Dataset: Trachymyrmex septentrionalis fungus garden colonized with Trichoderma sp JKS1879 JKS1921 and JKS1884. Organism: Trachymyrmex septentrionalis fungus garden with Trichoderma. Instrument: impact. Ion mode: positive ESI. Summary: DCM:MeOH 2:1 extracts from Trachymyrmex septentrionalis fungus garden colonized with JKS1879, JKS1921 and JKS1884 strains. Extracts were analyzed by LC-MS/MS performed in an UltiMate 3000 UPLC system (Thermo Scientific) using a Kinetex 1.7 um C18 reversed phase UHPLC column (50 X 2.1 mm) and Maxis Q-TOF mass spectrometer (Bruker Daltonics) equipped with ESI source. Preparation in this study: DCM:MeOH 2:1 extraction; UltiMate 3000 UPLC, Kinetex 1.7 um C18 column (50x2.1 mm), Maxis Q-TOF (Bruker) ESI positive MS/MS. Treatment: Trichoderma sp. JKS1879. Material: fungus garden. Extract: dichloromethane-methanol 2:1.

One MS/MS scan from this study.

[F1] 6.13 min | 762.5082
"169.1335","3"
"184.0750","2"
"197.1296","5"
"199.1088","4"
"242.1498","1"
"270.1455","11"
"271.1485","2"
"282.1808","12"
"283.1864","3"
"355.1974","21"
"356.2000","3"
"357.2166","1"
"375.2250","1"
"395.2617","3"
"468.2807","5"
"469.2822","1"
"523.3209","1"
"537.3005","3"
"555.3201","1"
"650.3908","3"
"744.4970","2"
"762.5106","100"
Likely formula C37H69N7O8 ([M+Na]+, ion C37H69N7NaO8+). Another ion of the same compound would help confirm this.
